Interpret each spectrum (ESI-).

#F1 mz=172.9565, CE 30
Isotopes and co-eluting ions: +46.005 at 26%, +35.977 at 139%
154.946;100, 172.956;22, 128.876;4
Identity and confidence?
Reads as inorganic or metal-containing ion. This scan alone may not settle the call. RT 433 s.

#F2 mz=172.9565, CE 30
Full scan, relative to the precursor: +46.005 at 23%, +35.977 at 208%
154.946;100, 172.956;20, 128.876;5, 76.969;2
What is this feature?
Reads as inorganic or metal-containing ion. This scan alone may not settle the call. RT 436 s.

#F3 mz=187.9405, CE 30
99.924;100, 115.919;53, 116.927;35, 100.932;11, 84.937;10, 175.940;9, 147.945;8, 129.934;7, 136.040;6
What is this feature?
Reads as inorganic or metal-containing ion. RT 437 s.

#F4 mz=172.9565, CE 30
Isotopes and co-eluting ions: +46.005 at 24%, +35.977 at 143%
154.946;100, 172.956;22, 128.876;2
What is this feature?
Reads as inorganic or metal-containing ion. This scan alone may not settle the call. RT 439 s.

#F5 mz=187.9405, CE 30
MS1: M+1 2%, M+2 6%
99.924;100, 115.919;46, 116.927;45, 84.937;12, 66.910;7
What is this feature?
Reads as inorganic or metal-containing ion. RT 441 s.

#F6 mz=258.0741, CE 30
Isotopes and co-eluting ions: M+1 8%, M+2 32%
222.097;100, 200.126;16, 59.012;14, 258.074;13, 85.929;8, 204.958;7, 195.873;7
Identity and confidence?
Likely formula C8H17NO6 ([M+Cl]-, ion C8H17ClNO6-). Class: Organooxygen compounds. Another ion of the same compound would help confirm this. RT 442 s.
Peaks: 59.012 C2H3O2-; 222.097 C8H16NO6- loss of HCl; 258.074 precursor

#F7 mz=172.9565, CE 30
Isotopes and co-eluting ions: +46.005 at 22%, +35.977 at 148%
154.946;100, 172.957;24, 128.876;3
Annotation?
Reads as inorganic or metal-containing ion. This scan alone may not settle the call. RT 442 s.

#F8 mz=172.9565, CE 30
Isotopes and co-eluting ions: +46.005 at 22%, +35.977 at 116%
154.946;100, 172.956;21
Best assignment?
Reads as inorganic or metal-containing ion. This scan alone may not settle the call. RT 445 s.

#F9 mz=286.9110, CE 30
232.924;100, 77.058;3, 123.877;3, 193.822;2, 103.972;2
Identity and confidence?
Reads as inorganic or metal-containing ion. RT 446 s.

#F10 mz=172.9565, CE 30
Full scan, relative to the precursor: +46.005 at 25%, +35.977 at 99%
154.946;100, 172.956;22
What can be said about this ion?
Reads as inorganic or metal-containing ion. This scan alone may not settle the call. RT 449 s.

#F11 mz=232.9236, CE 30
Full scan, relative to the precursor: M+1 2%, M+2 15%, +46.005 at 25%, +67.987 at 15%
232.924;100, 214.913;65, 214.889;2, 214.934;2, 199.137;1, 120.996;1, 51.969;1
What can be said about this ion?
Reads as inorganic or metal-containing ion. RT 451 s.

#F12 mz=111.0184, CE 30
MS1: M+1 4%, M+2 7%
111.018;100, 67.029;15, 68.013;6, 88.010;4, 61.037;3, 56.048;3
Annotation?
Likely formula C4H4N2O2 ([M-H]-, ion C4H3N2O2-). RT 451 s.
Chance of each structure for C4H4N2O2 [M-H]-: Uracil, O=c1cc[nH]c(=O)[nH]1 0.32; 3H-imidazole-4-carboxylic acid, O=C(O)c1c[nH]cn1 0.05; 1H-pyrazole-5-carboxylic acid, O=C(O)c1cc[nH]n1 0.03; not listed 0.60
Peaks: 67.029 C3H3N2- loss of CO2; 68.013 C3H2NO- loss of HNCO; 111.018 precursor

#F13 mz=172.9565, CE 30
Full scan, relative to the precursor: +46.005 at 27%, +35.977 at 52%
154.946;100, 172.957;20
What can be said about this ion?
Reads as inorganic or metal-containing ion. This scan alone may not settle the call. RT 452 s.

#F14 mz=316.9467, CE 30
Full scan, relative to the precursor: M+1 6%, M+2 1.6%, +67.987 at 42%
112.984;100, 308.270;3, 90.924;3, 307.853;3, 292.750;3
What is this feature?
Reads as inorganic or metal-containing ion. RT 455 s.

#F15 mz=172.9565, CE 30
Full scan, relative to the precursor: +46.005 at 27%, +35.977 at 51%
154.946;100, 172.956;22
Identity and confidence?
Reads as inorganic or metal-containing ion. This scan alone may not settle the call. RT 455 s.

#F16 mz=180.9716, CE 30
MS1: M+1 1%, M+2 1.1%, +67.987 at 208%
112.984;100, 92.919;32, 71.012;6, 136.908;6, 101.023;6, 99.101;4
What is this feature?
Reads as inorganic or metal-containing ion. RT 456 s.

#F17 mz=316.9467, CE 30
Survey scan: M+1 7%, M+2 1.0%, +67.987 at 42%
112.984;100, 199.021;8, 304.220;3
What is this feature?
Likely salt cluster ion: C5H5O10Na4-. This scan alone may not settle the call. RT 458 s.

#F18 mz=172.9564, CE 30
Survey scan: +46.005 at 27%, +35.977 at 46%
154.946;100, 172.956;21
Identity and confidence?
Reads as inorganic or metal-containing ion. This scan alone may not settle the call. RT 458 s.

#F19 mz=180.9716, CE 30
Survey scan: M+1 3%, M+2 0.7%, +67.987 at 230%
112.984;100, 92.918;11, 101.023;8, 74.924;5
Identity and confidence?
Reads as inorganic or metal-containing ion. This scan alone may not settle the call. RT 461 s.

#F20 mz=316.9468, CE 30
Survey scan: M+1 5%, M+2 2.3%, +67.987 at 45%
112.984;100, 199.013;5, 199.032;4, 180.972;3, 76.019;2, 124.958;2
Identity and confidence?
Likely salt cluster ion: C5H5O10Na4-. RT 461 s.

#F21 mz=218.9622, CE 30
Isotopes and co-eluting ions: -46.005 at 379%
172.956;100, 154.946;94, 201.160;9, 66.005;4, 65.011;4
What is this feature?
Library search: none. Formula candidates: C6H4ClN2O3S- (score 0.16, explains 81%). Precursor loses CH2O2 to 172.956, CH2O2 + H2O to 154.946. RT 462 s.

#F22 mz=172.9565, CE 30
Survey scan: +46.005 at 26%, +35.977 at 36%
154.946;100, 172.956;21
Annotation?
Reads as inorganic or metal-containing ion. This scan alone may not settle the call. RT 462 s.

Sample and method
Organism: Homo sapiens
Mass spectrometer: Thermo Q Exactive Plus Orbitrap
Run details: method: HILIC, negative mode; time: time point 19; material: jejunum lumen supernatant; factor: Time point 19
Data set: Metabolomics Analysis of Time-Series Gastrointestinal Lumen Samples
